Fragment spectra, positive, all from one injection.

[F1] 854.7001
797.787 (10), 797.469 (11), 673.579 (42), 651.551 (5), 580.647 (2), 186.095 (6), 185.036 (13, C8H10O3P+), 184.087 (100, C13H12O+•), 147.052 (6), 86.086 (8)
Result: Tentative composition C50H97NO7P+. This scan alone may not settle the call. Confidence 0.72. RT 33.0 min.

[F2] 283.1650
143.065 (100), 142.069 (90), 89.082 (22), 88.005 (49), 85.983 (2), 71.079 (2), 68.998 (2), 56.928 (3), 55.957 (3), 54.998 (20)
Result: Tentative composition C14H23N2O4+. This scan alone may not settle the call. Some main peaks are unassigned, so the spectrum may be mixed. RT 33.0 min.

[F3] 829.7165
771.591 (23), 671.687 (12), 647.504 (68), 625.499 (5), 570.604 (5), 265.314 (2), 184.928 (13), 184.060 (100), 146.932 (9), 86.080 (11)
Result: Tentative composition C48H98N2O6P+. RT 33.0 min.

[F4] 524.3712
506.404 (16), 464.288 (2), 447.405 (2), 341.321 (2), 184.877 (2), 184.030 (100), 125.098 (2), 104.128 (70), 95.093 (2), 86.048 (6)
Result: The ion is C26H55NO7P+. This scan alone may not settle the call. RT 33.0 min.

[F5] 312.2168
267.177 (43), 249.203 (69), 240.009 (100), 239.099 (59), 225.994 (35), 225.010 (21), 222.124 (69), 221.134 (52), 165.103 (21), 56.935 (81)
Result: Tentative composition C17H30NO4+. Some main peaks are unassigned, so the spectrum may be mixed. RT 33.0 min.

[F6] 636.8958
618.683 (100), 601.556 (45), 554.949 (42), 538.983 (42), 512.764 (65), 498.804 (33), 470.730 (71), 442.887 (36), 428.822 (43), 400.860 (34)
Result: Reads as inorganic or metal-containing ion. Confidence 0.65. RT 33.0 min.

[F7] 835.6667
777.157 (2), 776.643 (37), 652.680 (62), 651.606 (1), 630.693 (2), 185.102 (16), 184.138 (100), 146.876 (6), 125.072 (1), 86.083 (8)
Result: The ion is C47H93N2NaO6P+. This scan alone may not settle the call. RT 33.0 min.

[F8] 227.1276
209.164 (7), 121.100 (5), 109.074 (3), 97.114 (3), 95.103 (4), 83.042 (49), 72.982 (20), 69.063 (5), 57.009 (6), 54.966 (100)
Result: The ion is C12H19O4+. This scan alone may not settle the call. Some main peaks are unassigned, so the spectrum may be mixed. RT 33.0 min.

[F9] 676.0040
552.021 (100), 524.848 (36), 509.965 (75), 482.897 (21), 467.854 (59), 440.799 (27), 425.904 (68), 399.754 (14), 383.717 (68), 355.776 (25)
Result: Reads as inorganic or metal-containing ion. Confidence 0.65. RT 33.0 min.

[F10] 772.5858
369.101 (6), 299.029 (12), 295.202 (9, C14H32O4P+), 239.065 (20), 225.040 (15), 221.114 (17), 184.052 (100), 167.033 (4, C8H7O4+), 148.998 (6), 86.062 (4)
Result: Tentative composition C43H83NO8P+. RT 33.0 min.

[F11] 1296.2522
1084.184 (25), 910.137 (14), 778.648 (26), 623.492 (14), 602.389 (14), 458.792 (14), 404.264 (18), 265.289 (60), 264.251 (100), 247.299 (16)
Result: Tentative composition C84H163N2O6+. This ion alone may not settle the call. Some main peaks are unassigned, so the spectrum may be mixed. RT 33.0 min.

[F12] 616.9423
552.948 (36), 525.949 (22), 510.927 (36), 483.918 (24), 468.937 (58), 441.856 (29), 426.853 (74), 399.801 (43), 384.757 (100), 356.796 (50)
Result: Reads as inorganic or metal-containing ion. Confidence 0.65. RT 33.0 min.

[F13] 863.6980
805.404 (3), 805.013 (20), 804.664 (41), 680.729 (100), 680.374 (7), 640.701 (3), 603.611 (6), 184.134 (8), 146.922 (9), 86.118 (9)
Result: Likely the lipid SM 44:2;O2 (C49H97N2O6P, [M+Na]+). This ion alone may not settle the call. Confidence 0.72. RT 32.9 min.

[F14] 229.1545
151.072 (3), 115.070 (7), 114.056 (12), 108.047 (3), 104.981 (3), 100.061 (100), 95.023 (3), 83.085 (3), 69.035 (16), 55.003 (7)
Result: Tentative composition C11H21N2O3+. This scan alone may not settle the call. Some main peaks are unassigned, so the spectrum may be mixed. RT 32.9 min.

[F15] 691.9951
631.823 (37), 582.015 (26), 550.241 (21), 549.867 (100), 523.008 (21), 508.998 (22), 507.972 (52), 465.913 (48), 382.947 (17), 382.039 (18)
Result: Reads as inorganic or metal-containing ion. Confidence 0.65. RT 33.0 min.

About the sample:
Sample origin: Homo sapiens
Acquired on: Orbitrap Eclipse
Sample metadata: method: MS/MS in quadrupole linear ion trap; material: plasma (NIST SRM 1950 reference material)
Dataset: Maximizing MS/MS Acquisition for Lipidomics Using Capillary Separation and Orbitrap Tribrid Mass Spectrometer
Tags: lipidomics, nanoLC, tribrid instrument
